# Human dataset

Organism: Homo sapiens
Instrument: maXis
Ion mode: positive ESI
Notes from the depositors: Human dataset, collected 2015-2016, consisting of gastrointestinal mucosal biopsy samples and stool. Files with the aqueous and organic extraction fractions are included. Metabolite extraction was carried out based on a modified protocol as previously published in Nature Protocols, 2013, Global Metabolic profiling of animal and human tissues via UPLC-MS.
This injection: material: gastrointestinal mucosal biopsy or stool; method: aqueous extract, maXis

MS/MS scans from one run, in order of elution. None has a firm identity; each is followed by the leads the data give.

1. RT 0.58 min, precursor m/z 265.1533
strong (>30%): 165.102 [C9H13N2O+] 166.086 [C9H12NO2+ (loss of C5H9NO)] 265.154 [C14H21N2O3+ precursor]
medium (5-30%): 108.080 [C7H10N+] 120.080 [C8H10N+] 121.082 122.072 [C8H10O+•] 123.092 [C7H11N2+] 133.074 135.092 [C8H11N2+] 136.076 [C8H10NO+] 144.047 147.071 147.094 148.074 149.108 [C9H13N2+] 163.084 168.067 [C11H8N2+•] 179.081 [C9H11N2O2+ (loss of C5H10O)] 194.053 202.048 202.083 205.096 [C11H13N2O2+ (loss of C3H8O)] 207.114 [C11H15N2O2+ (loss of C3H6O)] 218.088 219.148 [C13H19N2O+ (loss of CH2O2)] 248.103 263.139
Result: Ion formula probably C14H21N2O3+.

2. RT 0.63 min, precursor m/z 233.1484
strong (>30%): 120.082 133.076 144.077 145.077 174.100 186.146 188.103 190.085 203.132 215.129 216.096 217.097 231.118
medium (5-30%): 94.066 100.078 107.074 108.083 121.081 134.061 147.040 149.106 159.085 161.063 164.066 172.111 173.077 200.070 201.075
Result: Not annotated.

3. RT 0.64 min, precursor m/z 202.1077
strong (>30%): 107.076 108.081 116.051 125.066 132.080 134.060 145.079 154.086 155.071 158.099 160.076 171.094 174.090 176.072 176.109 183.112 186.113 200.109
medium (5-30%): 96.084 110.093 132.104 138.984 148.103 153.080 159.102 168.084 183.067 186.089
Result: Ion formula probably C10H12N5+. Another ion of the same compound would help confirm this. Much of the strong signal is not assigned to this ion.

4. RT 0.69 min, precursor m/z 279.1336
strong (>30%): 136.076 [C8H10NO+] 231.076 [C12H11N2O3+ (loss of C2H8O)] 232.080 279.136 [C14H19N2O4+ precursor]
medium (5-30%): 120.080 [C8H10N+] 132.081 [C9H10N+] 134.062 137.078 141.104 148.082 158.061 [C10H8NO+] 161.069 161.104 162.055 [C9H8NO2+] 162.091 [C10H12NO+] 163.064 [C9H9NO2+•] 163.086 [C9H11N2O+] 163.125 165.053 178.086 [C10H12NO2+] 181.097 [C9H13N2O2+ (loss of C5H6O2)] 185.071 [C11H9N2O+ (loss of C3H10O3)] 192.119 196.097 [C10H14NO3+ (loss of C4H5NO)] 215.134 263.140 277.081 277.112
Result: Ion formula probably C14H19N2O4+. This spectrum alone may not be enough to confirm it.

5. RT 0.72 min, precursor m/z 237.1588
strong (>30%): 108.045 [C6H6NO+] 137.108 [C8H13N2+] 150.055 [C8H8NO2+ (loss of C5H13N)] 152.081 192.102 [C11H14NO2+ (loss of C2H7N)] 237.159 [C13H21N2O2+ precursor]
medium (5-30%): 96.047 107.050 [C7H7O+] 108.082 120.082 [C8H10N+] 122.059 [C7H8NO+] 122.085 [C7H10N2+•] 124.088 133.054 133.082 134.061 138.058 139.086 [C7H11N2O+ (loss of C6H10O)] 148.071 149.072 [C8H9N2O+ (loss of C5H12O)] 149.107 [C9H13N2+ (loss of C4H8O2)] 159.068 [C10H9NO+•] 162.056 174.091 [C11H12NO+ (loss of C2H9NO)] 191.116 192.066 193.102 193.135 [C11H17N2O+ (loss of C2H4O)]
Result: Ion formula probably C13H21N2O2+.

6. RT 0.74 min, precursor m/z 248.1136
strong (>30%): 202.073 [C9H8N5O+ (loss of C2H6O)] 215.080 [C10H9N5O+•] 217.097 [C10H11N5O+•] 230.103 [C11H12N5O+ (loss of H2O)] 248.114 [C11H14N5O2+ precursor]
medium (5-30%): 101.081 107.047 [C5H5N3+•] 120.081 [C8H10N+] 130.067 144.082 145.074 158.060 162.058 163.092 175.086 [C10H11N2O+ (loss of CH3N3O)] 187.086 189.100 [C9H11N5+•] 190.087 192.102 200.127 201.100 [C10H11N5+•] 203.078 214.073 [C10H8N5O+ (loss of CH6O)] 216.086 218.104 [C10H12N5O+ (loss of CH2O)] 231.082 231.108 246.114
Result: Ion formula probably C11H14N5O2+.

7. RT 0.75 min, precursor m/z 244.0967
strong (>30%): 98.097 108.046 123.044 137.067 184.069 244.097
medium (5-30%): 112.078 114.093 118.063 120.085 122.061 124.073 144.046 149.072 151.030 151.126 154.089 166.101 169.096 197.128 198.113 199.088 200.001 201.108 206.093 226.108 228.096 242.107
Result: Ion formula probably C14H14NO3+. Much of the strong signal is not assigned to this ion.

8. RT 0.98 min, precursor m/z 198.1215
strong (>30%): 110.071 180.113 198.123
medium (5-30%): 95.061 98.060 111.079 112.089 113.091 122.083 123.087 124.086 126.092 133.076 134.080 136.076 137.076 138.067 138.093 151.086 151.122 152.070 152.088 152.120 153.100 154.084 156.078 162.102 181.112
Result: Losses from the precursor: 2 H2O to 162.102, CH3NO to 153.100.

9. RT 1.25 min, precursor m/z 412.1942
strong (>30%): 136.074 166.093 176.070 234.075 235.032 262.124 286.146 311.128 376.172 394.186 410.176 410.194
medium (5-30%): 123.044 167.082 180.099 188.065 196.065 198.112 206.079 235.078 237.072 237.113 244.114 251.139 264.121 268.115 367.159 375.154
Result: Losses from the precursor: H2O to 394.186.

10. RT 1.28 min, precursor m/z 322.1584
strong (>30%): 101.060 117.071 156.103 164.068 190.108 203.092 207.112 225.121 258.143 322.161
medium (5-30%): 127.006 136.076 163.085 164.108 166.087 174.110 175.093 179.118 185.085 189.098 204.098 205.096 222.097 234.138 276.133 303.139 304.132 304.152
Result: Losses from the precursor: CH2O2 + H2O to 258.143. Fragments with one fitting formula: 164.108 C10H14NO+, 156.103 C8H14NO2+, 117.071 C9H9+, 101.060 C5H9O2+.

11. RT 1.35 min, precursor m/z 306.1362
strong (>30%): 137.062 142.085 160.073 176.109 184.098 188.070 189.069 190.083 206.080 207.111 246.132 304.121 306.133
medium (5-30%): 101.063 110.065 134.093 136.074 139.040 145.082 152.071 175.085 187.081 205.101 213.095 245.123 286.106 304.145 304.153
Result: Not annotated.

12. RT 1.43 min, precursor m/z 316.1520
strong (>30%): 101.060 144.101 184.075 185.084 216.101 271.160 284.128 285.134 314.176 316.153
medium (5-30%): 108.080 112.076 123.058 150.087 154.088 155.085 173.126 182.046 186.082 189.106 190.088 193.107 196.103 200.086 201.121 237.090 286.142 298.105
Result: Losses from the precursor: CH2O to 286.142, CH4O to 284.128.

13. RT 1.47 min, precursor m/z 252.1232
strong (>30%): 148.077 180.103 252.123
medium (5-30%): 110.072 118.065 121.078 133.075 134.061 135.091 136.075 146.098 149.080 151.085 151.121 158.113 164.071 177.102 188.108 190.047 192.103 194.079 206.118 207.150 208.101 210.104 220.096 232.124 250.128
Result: C13H18NO4+; most likely C13H17NO4 as [M+H]+. No structure assigned.

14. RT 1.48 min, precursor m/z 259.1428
strong (>30%): 215.117 [C13H15N2O+ (loss of C2H4O)] 259.143 [C15H19N2O2+ precursor]
medium (5-30%): 138.093 144.102 [C7H14NO2+] 156.080 [C11H10N+] 156.101 [C8H14NO2+] 157.089 167.074 170.062 171.089 172.098 182.085 [C12H10N2+•] 183.092 [C12H11N2+ (loss of C3H8O2)] 184.093 186.090 [C12H12NO+ (loss of C3H7NO)] 195.089 197.106 208.094 213.102 [C13H13N2O+ (loss of C2H6O)] 216.117 227.115 228.123 241.133 [C15H17N2O+ (loss of H2O)]
weak (<5%): 118.069 130.062 148.074 165.055 196.075 [C13H10NO+ (loss of C2H9NO)]
Result: C15H19N2O2+; most likely C15H18N2O2 as [M+H]+. No structure assigned. This scan alone may not settle the call.

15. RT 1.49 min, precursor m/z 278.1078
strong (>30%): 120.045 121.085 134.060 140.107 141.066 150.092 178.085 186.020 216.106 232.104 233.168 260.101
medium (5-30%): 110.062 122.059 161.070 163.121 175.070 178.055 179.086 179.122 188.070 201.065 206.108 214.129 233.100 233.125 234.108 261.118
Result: Losses from the precursor: CH2O2 to 232.104. Fragments with one fitting formula: 150.092 C9H12NO+.
